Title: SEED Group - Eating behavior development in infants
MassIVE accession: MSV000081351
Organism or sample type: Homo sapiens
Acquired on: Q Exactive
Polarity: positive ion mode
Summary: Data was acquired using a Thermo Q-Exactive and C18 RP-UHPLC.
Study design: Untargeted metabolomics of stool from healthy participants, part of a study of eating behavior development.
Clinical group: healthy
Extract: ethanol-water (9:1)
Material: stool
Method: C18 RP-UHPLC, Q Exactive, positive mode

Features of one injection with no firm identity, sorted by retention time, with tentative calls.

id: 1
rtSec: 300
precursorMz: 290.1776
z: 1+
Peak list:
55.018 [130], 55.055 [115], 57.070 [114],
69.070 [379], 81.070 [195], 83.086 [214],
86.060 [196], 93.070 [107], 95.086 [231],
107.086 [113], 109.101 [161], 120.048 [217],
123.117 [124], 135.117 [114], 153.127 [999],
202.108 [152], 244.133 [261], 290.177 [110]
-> Likely formula C14H27NO3S ([M+H]+, ion C14H28NO3S+).
Ranked candidates for C14H27NO3S [M+H]+: S-(2-acetamidoethyl) 3-hydroxydecanethioate, CCCCCCCC(O)CC(=O)SCCNC(C)=O, p=0.32; S-(2-acetamidoethyl) 5-hydroxy-4,6-dimethyloctanethioate, CCC(C)C(O)C(C)CCC(=O)SCCNC(C)=O, p=0.04; none of these, p=0.64
Assigned peaks: 55.018 C3H3O+; 55.055 C4H7+; 57.070 C4H9+; 69.070 C5H9+; 81.070 C6H9+; 83.086 C6H11+; 86.060 C4H8NO+; 93.070 C7H9+; 95.086 C7H11+; 107.086 C8H11+; 109.101 C8H13+; 120.048 C4H10NOS+; 123.117 C9H15+; 135.117 C10H15+; 153.127 C10H17O+; 290.177 C14H28NO3S+ (precursor)

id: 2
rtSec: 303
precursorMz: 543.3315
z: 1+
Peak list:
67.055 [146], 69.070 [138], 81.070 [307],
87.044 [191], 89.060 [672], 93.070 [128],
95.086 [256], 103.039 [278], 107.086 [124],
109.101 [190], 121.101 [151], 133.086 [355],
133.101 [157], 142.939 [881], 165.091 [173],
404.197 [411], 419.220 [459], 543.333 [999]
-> Ion formula probably C32H47O7+.
Assigned peaks: 67.055 C5H7+; 69.070 C5H9+; 81.070 C6H9+; 87.044 C4H7O2+; 93.070 C7H9+; 95.086 C7H11+; 103.039 C4H7O3+; 107.086 C8H11+; 109.101 C8H13+; 121.101 C9H13+; 165.091 C10H13O2+; 543.333 C32H47O7+ (precursor)

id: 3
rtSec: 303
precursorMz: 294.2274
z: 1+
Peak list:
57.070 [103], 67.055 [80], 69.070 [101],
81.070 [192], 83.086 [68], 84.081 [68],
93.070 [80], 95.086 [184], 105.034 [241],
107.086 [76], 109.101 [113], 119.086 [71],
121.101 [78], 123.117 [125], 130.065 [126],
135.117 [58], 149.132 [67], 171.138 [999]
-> Ion formula probably C14H32NO5+. This ion alone may not settle the call.

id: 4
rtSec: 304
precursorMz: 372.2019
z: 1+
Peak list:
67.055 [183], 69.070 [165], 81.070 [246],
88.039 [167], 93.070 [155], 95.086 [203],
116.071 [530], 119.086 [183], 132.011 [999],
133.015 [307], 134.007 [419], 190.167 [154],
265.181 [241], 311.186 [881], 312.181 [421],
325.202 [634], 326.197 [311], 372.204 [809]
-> Ion formula probably C18H30NO7+. This ion alone may not settle the call.
Assigned peaks: 67.055 C5H7+; 69.070 C5H9+; 81.070 C6H9+; 88.039 C3H6NO2+; 93.070 C7H9+; 95.086 C7H11+; 116.071 C5H10NO2+; 119.086 C9H11+; 265.181 C16H25O3+; 311.186 C17H27O5+; 312.181 C16H26NO5+; 326.197 C17H28NO5+; 372.204 C18H30NO7+ (precursor)

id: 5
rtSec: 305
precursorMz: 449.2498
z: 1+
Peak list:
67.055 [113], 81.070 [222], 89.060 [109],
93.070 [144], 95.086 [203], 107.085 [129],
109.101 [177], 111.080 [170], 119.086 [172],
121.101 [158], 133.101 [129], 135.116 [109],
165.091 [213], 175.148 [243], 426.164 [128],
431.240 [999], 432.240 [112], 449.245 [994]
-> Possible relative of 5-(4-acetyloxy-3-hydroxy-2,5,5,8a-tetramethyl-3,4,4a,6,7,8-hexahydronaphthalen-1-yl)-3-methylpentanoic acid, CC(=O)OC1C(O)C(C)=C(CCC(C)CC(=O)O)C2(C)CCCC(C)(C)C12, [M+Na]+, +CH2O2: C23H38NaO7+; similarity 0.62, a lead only. Ranked ion formulas (unconfirmed): C20H37N2O9+ (score 0.74, explains 92%); C23H38NaO7+ (score 0.12, explains 92%). If right, neutral C20H36N2O9, [M+H]+. Assuming C20H37N2O9+: main product ions: 431.240 C20H35N2O8+, 175.148 C13H19+, 165.091 C10H13O2+, 135.116 C10H15+, 121.101 C9H13+, 119.086 C9H11+, 111.080 C7H11O+, 109.101 C8H13+, 107.085 C8H11+, 95.086 C7H11+, 93.070 C7H9+, 89.060 C4H9O2+, 81.070 C6H9+, 67.055 C5H7+. Mass differences fit H2O to 431.240.

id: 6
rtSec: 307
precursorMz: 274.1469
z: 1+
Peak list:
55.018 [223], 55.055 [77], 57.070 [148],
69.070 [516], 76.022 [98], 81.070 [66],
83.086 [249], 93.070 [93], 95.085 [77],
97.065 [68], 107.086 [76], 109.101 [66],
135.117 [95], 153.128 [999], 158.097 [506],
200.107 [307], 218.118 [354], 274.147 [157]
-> Likely formula C13H23NO3S ([M+H]+, ion C13H24NO3S+).
Assigned peaks: 55.018 C3H3O+; 55.055 C4H7+; 57.070 C4H9+; 69.070 C5H9+; 76.022 C2H6NS+; 81.070 C6H9+; 83.086 C6H11+; 93.070 C7H9+; 95.085 C7H11+; 97.065 C6H9O+; 107.086 C8H11+; 109.101 C8H13+; 135.117 C10H15+; 153.128 C10H17O+; 158.097 C11H12N+; 274.147 C13H24NO3S+ (precursor)

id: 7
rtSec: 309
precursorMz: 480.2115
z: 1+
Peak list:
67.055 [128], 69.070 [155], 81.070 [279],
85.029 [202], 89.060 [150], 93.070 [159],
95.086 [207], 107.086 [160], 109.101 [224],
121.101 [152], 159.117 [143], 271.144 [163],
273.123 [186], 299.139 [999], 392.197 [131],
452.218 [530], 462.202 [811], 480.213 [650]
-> Ion formula probably C26H30N3O6+.
Ranked candidates for C26H29N3O6 [M+H]+: C=CC1=C(C)C(=Cc2[nH]c(Cc3[nH]c(C=O)c(C)c3CCC(=O)O)c(CCC(=O)O)c2C)NC1=O, p=0.05; C=CC1=C(C)C(=O)NC1=Cc1[nH]c(Cc2[nH]c(C=O)c(C)c2CCC(=O)O)c(CCC(=O)O)c1C, p=0.05; none of these, p=0.90
Assigned peaks: 67.055 C5H7+; 69.070 C5H9+; 81.070 C6H9+; 85.029 C4H5O2+; 93.070 C7H9+; 95.086 C7H11+; 107.086 C8H11+; 109.101 C8H13+; 121.101 C9H13+; 159.117 C12H15+; 271.144 C16H19N2O2+; 273.123 C15H17N2O3+; 299.139 C17H19N2O3+; 392.197 C23H26N3O3+; 452.218 C25H30N3O5+; 462.202 C26H28N3O5+; 480.213 C26H30N3O6+ (precursor)

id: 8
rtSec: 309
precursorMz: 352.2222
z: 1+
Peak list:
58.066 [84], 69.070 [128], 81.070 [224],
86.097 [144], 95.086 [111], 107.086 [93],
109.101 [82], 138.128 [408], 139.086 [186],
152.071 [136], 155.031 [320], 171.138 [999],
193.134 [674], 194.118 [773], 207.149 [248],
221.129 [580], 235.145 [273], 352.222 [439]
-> Ranked ion formulas (unconfirmed): C18H30N3O4+ (score 0.30, explains 91%). By mass alone: 152.071 C8H10NO2+, 138.128 C9H16N+, 109.101 C8H13+, 107.086 C8H11+, 95.086 C7H11+, 86.097 C5H12N+, 81.070 C6H9+, 69.070 C5H9+, 58.066 C3H8N+.

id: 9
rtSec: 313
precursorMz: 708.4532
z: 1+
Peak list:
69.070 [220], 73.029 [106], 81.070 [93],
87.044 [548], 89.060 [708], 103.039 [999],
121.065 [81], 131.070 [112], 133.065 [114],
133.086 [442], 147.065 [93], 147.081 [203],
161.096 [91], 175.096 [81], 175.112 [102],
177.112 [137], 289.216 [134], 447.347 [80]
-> Ranked ion formulas (unconfirmed): C35H66NO13+ (score 0.58, explains 97%). If right, neutral C35H62O13, [M+NH4]+. Assuming C35H66NO13+: peaks explained: 289.216 C19H29O2+, 177.112 C8H17O4+, 175.112 C12H15O+, 175.096 C8H15O4+, 161.096 C11H13O+, 147.081 C10H11O+, 147.065 C6H11O4+, 133.065 C9H9O+, 131.070 C6H11O3+, 121.065 C8H9O+, 103.039 C4H7O3+, 89.060 C4H9O2+, 87.044 C4H7O2+, 81.070 C6H9+, 73.029 C3H5O2+, 69.070 C5H9+.

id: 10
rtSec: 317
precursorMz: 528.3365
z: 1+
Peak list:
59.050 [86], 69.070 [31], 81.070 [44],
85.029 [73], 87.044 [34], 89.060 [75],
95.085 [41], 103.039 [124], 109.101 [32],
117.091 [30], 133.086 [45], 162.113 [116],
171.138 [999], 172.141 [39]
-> [M+NH4]+ of C24H46O11; best candidate, uncertain: CCCCCCCC(=O)OCCOCCOCCOCCOCCOCCOCCOCC(=O)O.
Ranked candidates for C24H46O11 [M+NH4]+: CCCCCCCC(=O)OCCOCCOCCOCCOCCOCCOCCOCC(=O)O, p=0.55; CCCCC(CC)C(=O)OCCOCCOCCOCCOCCOCCOCCOCC(=O)O, p=0.06; none of these, p=0.39
Assigned peaks: 59.050 C3H7O+; 81.070 C6H9+; 85.029 C4H5O2+; 89.060 C4H9O2+; 95.085 C7H11+; 103.039 C4H7O3+; 162.113 C7H16NO3+; 171.138 C10H19O2+

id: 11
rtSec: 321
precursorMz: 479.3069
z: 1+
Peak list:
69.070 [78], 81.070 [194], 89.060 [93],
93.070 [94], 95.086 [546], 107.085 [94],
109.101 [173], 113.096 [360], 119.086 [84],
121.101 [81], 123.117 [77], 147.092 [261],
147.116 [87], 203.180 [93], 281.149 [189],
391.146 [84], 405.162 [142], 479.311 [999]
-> Ranked ion formulas (unconfirmed): C21H43N4O8+ (score 0.10, explains 85%). By mass alone: 147.116 C11H15+, 147.092 C9H11N2+, 123.117 C9H15+, 121.101 C9H13+, 119.086 C9H11+, 109.101 C8H13+, 107.085 C8H11+, 95.086 C7H11+, 93.070 C7H9+, 89.060 C4H9O2+, 81.070 C6H9+, 69.070 C5H9+.

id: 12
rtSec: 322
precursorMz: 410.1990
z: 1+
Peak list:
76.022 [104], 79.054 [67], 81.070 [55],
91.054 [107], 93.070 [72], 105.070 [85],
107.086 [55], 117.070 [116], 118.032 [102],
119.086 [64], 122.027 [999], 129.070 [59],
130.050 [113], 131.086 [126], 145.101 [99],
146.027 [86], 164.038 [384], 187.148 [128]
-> Likely formula C21H31NO5S ([M+H]+, ion C21H32NO5S+).
Ranked candidates for C21H31NO5S [M+H]+: CCCCCC=CC=CC=CC=CC(CC(=O)O)SCC(NC(C)=O)C(=O)O (in silico), p=0.20; none of these, p=0.80
Assigned peaks: 76.022 C2H6NS+; 79.054 C6H7+; 81.070 C6H9+; 91.054 C7H7+; 93.070 C7H9+; 105.070 C8H9+; 107.086 C8H11+; 117.070 C9H9+; 118.032 C4H8NOS+; 119.086 C9H11+; 122.027 C3H8NO2S+; 129.070 C10H9+; 130.050 C5H8NO3+; 131.086 C10H11+; 145.101 C11H13+; 146.027 C5H8NO2S+; 164.038 C5H10NO3S+; 187.148 C14H19+

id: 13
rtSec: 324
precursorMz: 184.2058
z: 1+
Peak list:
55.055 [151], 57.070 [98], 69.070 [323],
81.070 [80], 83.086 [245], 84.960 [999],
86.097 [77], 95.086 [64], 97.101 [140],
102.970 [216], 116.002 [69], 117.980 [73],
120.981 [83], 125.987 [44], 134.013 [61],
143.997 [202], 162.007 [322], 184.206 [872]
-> Composition C12H26N+; not identified further. Some main peaks are unassigned, so the spectrum may be mixed.

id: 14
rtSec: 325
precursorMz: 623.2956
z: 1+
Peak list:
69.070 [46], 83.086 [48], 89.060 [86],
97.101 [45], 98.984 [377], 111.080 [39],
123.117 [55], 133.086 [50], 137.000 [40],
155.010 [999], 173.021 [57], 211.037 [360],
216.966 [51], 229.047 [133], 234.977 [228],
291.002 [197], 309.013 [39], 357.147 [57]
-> By mass alone: 123.117 C9H15+, 89.060 C4H9O2+.

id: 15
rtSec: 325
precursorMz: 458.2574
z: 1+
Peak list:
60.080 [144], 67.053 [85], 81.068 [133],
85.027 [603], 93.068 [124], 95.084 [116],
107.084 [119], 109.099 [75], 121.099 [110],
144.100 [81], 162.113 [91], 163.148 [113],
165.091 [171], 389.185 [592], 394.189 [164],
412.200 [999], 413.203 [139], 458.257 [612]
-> By mass alone: 163.148 C12H19+, 162.113 C7H16NO3+, 60.080 C3H10N+.
